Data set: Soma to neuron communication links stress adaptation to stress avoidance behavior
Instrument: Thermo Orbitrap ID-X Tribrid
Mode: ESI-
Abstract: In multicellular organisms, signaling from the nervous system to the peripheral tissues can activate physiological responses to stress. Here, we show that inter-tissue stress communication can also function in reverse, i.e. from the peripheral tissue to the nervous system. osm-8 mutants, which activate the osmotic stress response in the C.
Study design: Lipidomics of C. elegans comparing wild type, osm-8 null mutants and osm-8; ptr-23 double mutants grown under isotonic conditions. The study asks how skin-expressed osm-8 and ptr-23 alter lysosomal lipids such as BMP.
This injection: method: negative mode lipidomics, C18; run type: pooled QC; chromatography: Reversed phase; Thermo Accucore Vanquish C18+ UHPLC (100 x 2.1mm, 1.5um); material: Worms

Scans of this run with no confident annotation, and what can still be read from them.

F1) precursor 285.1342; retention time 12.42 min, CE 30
59.0138  100 C2H3O2-; 87.0092  36 C3H3O3- loss of C11H18O3; 92.9713  25; 213.0369  24; 267.1987  24; 285.1356  39 precursor
Call: Tentative composition C14H21O6-. Estimated probability 0.90. The spectrum may be mixed.

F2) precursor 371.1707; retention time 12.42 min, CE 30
59.0140  100 C2H3O2-; 87.0089  28 C3H3O3-; 218.0415  29
Call: Tentative composition C18H27O8-. Estimated probability 0.64. The spectrum may be mixed.

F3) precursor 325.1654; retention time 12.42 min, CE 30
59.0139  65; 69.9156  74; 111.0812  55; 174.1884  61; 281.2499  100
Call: Tentative composition C17H25O6-. This ion alone may not settle the call. The spectrum may be mixed.

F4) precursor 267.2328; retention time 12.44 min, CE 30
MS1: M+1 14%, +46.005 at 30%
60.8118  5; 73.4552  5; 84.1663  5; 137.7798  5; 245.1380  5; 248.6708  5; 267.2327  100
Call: Composition C17H31O2-; not identified further. A better scan would help confirm this.

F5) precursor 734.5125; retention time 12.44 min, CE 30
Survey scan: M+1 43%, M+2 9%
121.0298  5 C7H5O2-; 140.0120  3; 196.0378  3; 203.1801  2; 209.8400  2; 257.2272  21 C19H29-; 301.1720  3; 301.2172  100 C20H29O2-; 301.2611  3; 302.2214  6; 308.8375  2; 432.2928  9; 450.2984  24 C22H45NO6P-; 469.0042  2; 734.5095  9 precursor
Call: Tentative composition C42H73NO7P-.

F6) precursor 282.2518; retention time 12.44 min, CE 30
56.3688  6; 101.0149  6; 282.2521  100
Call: Tentative composition C18H33O2-. The selected precursor is its M+1 isotope peak.

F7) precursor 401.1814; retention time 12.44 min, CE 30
59.0138  100 C2H3O2-; 84.1391  19; 111.0771  17; 112.6202  18; 131.8230  18
Call: Tentative composition C19H29O9-. Estimated probability 0.88. The spectrum may be mixed.

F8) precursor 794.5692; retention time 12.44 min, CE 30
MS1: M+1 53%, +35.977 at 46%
83.9730  3; 101.0596  3; 168.0439  4; 281.2486  38 C18H33O2-; 282.2538  3; 305.2487  100 C20H33O2-; 306.2534  4; 564.4374  3; 794.5709  7 precursor
Call: Ion C45H81NO8P-, likely [M-H]- of C45H82NO8P; structure open. Estimated probability 0.99.
Candidates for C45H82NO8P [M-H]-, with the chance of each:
  PE-NMe2(18:1(11Z)/20:3(8Z,11Z,14Z)), CCCCCC=CCC=CCC=CCCCCCCC(=O)OC(COC(=O)CCCCCCCCCC=CCCCCCC)COP(=O)(O)OCCN(C)C (14%)
  PE-NMe2(20:3(5Z,8Z,11Z)/18:1(11Z)), CCCCCCC=CCCCCCCCCCC(=O)OC(COC(=O)CCCC=CCC=CCC=CCCCCCCCC)COP(=O)(O)OCCN(C)C (11%)
  none of these (75%)

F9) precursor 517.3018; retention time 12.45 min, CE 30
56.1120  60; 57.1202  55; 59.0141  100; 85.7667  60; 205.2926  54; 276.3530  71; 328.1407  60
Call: Tentative composition C26H45O10-. This ion alone may not settle the call. Much of the strong signal is not assigned to this ion. The spectrum may be mixed.

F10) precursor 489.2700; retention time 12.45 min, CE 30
57.3334  29; 59.0138  100 C2H3O2-; 109.3959  19; 341.3889  21
Call: Tentative composition C24H41O10-. A better scan would help confirm this. Estimated probability 0.75. The spectrum may be mixed.

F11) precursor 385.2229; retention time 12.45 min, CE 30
53.8867  40; 59.0139  100 C2H3O2-; 113.0616  52 C6H9O2-
Call: Tentative composition C20H33O7-. Estimated probability 0.50. The spectrum may be mixed.

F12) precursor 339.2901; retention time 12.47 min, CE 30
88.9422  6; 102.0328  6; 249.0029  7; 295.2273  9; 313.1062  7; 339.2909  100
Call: Composition C21H39O3-; not identified further. The spectrum may be mixed.

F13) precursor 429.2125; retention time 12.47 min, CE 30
59.0141  100 C2H3O2-; 70.0828  22; 127.0409  19 C6H7O3-; 195.0530  19; 241.9278  18; 268.3337  19; 383.9373  19
Call: Tentative composition C21H33O9-. Estimated probability 0.60. The spectrum may be mixed.

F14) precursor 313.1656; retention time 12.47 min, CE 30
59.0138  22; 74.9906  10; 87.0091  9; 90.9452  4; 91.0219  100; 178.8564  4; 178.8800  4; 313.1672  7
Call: Tentative composition C16H25O6-. A better scan would help confirm this. Much of the strong signal is not assigned to this ion. The spectrum may be mixed.

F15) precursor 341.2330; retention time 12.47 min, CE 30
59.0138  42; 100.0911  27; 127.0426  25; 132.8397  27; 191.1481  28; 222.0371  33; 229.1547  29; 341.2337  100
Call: Tentative composition C19H33O5-. Much of the strong signal is not assigned to this ion. The spectrum may be mixed.
